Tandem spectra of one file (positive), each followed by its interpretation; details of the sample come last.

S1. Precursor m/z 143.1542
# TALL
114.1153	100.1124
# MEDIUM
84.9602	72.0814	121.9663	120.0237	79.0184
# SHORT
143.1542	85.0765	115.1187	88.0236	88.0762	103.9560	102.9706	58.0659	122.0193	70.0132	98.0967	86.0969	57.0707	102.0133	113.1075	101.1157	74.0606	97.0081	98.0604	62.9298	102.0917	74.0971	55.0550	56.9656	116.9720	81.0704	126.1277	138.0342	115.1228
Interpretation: C8H19N2+; most likely C8H18N2 as [M+H]+. No structure assigned. It comes off at 218 s.
Peak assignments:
- 57.0707 C4H9+ (C4H10N2 lost)
- 58.0659 C3H8N+ (C5H11N lost)
- 72.0814 C4H10N+ (C4H9N lost)
- 85.0765 C4H9N2+ (C4H10 lost)
- 86.0969 C5H12N+ (C3H7N lost)
- 98.0967 C6H12N+ (C2H7N lost)
- 100.1124 C6H14N+ (C2H5N lost)
- 143.1542 C8H19N2+ (precursor)

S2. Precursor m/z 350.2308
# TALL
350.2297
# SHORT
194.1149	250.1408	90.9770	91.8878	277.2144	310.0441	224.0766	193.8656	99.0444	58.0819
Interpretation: Ion formula probably C18H33NNaO4+. A better scan would help confirm this. It comes off at 222 s.
Peak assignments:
- 99.0444 C5H7O2+
- 194.1149 C9H17NNaO2+ (C9H16O2 lost)
- 250.1408 C12H21NNaO3+ (C6H12O lost)
- 277.2144 C16H30NaO2+ (C2H3NO2 lost)
- 350.2297 C18H33NNaO4+ (precursor)

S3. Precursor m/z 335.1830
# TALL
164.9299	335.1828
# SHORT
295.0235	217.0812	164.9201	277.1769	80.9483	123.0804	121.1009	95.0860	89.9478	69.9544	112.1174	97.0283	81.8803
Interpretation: The ion is C17H28NaO5+. This ion alone may not settle the call. Much of the strong signal is not assigned to this ion. It comes off at 217 s.

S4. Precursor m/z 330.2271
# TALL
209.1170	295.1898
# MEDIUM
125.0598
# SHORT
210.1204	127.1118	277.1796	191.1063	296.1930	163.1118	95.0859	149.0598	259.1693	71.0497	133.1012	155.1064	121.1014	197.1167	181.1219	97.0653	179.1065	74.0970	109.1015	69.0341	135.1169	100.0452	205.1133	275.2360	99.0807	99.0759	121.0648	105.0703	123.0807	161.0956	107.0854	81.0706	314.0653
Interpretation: C17H32NO5+; most likely C17H28O5 as [M+NH4]+. No structure assigned. Much of the strong signal is not assigned to this ion. It comes off at 215 s.

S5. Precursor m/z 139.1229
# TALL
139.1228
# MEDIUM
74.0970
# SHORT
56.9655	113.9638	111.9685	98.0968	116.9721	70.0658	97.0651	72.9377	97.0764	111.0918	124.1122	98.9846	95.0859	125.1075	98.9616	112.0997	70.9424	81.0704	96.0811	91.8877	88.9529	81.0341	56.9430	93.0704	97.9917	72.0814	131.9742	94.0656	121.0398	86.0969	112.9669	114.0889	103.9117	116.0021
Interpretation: The ion is C8H15N2+. A better scan would help confirm this. It comes off at 211 s.
Peak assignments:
- 70.0658 C4H8N+ (C4H7N lost)
- 72.0814 C4H10N+ (C4H5N lost)
- 74.0970 C4H12N+ (C4H3N lost)
- 81.0704 C6H9+ (C2H6N2 lost)
- 86.0969 C5H12N+ (C3H3N lost)
- 93.0704 C7H9+ (CH6N2 lost)
- 94.0656 C6H8N+ (C2H7N lost)
- 95.0859 C7H11+ (CH4N2 lost)
- 96.0811 C6H10N+ (C2H5N lost)
- 97.0764 C5H9N2+ (C3H6 lost)
- 98.0968 C6H12N+ (C2H3N lost)
- 111.0918 C6H11N2+ (C2H4 lost)
- 125.1075 C7H13N2+ (CH2 lost)
- 139.1228 C8H15N2+ (precursor)
Ranked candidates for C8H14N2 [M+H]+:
- 3-(diethylamino)but-2-enenitrile, CCN(CC)C(C)=CC#N: 0.28
- not listed: 0.72

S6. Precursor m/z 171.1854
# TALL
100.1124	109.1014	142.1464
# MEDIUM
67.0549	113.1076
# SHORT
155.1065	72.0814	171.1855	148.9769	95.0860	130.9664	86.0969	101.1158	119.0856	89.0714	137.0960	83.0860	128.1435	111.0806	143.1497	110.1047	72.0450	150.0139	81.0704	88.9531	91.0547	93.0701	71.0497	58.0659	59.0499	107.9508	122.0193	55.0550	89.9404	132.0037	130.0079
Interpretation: C10H23N2+; most likely C10H22N2 as [M+H]+. No structure assigned. It comes off at 210 s.
Peak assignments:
- 67.0549 C5H7+ (C5H16N2 lost)
- 72.0814 C4H10N+ (C6H13N lost)
- 83.0860 C6H11+ (C4H12N2 lost)
- 86.0969 C5H12N+ (C5H11N lost)
- 100.1124 C6H14N+ (C4H9N lost)
- 113.1076 C6H13N2+ (C4H10 lost)
- 128.1435 C8H18N+ (C2H5N lost)
- 171.1855 C10H23N2+ (precursor)

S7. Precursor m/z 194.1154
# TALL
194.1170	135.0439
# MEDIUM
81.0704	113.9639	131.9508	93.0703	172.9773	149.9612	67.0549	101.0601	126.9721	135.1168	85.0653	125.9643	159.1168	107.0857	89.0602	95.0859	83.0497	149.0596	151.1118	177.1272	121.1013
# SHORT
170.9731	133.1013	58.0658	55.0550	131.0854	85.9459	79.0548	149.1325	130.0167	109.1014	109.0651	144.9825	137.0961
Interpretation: Fragments with one fitting formula: 131.0854 C10H11+, 109.1014 C8H13+, 101.0601 C5H9O2+, 95.0859 C7H11+, 89.0602 C4H9O2+, 85.0653 C5H9O+, 81.0704 C6H9+. Possible markers: 89.0602 (polyethylene glycol unit). It comes off at 210 s.

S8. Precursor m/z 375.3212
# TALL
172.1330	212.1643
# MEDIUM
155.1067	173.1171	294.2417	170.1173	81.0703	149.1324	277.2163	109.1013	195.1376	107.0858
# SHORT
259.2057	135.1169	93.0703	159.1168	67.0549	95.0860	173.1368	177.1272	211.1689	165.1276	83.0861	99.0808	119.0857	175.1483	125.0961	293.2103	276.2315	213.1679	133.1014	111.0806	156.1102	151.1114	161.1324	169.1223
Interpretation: Fragments with one fitting formula: 173.1171 C9H17O3+, 172.1330 C9H18NO2+, 170.1173 C9H16NO2+, 169.1223 C10H17O2+, 165.1276 C11H17O+, 161.1324 C12H17+, 159.1168 C12H15+, 155.1067 C9H15O2+, 149.1324 C11H17+, 135.1169 C10H15+, 133.1014 C10H13+, 125.0961 C8H13O+, 119.0857 C9H11+, 111.0806 C7H11O+, 109.1013 C8H13+, 107.0858 C8H11+, 99.0808 C6H11O+, 95.0860 C7H11+, 93.0703 C7H9+, 81.0703 C6H9+. Candidate ion formulas, none certain: C20H43N2O4+ 0.43. It comes off at 211 s.

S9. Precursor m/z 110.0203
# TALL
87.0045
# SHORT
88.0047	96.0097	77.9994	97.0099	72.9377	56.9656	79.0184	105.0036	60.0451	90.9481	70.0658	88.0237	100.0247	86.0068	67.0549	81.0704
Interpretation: Likely magnesium adduct ion: MgC2H4N3O+. A better scan would help confirm this. It comes off at 226 s.

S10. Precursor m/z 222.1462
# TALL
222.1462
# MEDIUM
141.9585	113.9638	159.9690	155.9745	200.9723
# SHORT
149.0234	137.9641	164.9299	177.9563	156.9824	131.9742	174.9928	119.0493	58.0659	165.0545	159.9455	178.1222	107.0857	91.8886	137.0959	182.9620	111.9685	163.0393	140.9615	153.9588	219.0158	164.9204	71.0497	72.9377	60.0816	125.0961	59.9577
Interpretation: The ion is C11H21NNaO2+. This ion alone may not settle the call. Much of the strong signal is not assigned to this ion. It comes off at 207 s.

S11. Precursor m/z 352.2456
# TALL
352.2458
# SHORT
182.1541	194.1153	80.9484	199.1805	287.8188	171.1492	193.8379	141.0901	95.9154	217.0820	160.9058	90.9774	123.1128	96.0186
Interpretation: Ion formula probably C18H35NNaO4+. This ion alone may not settle the call. It comes off at 222 s.

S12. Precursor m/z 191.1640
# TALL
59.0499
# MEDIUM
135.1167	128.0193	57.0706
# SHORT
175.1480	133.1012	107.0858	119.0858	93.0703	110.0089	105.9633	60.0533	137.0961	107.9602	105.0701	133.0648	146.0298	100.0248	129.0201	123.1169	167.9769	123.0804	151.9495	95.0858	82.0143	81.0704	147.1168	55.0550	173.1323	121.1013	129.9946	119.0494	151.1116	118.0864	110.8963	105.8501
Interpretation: C10H23O3+; most likely C10H22O3 as [M+H]+. No structure assigned. Class: Organooxygen compounds. It comes off at 219 s.
Peak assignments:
- 57.0706 C4H9+ (C6H14O3 lost)
- 59.0499 C3H7O+ (C7H16O2 lost)
- 93.0703 C7H9+ (C3H14O3 lost)
- 107.0858 C8H11+ (C2H12O3 lost)
Ranked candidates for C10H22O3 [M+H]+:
- 1-(1-butoxypropan-2-yloxy)propan-2-ol, CCCCOCC(C)OCC(C)O: 0.17
- not listed: 0.83

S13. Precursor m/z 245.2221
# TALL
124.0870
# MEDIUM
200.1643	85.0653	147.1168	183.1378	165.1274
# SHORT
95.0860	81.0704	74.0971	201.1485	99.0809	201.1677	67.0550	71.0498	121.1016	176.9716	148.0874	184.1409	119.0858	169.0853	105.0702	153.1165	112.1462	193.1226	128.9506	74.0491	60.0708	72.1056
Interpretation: Mass differences fit C2H7N to 200.1643. Fragments with one fitting formula: 85.0653 C5H9O+. It comes off at 207 s.

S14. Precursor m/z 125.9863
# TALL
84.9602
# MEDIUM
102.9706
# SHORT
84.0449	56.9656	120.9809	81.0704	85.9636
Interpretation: Likely calcium adduct ion: CaC3H4NO2+. It comes off at 222 s.

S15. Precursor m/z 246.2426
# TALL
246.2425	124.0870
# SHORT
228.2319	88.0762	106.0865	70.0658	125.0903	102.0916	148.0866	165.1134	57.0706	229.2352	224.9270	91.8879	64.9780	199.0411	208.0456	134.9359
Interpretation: The ion is C14H32NO2+. It comes off at 224 s.

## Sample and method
Sample origin: Homo sapiens
Acquired on: Q Exactive
Study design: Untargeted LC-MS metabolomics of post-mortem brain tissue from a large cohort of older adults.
Run details: material: brain tissue
Data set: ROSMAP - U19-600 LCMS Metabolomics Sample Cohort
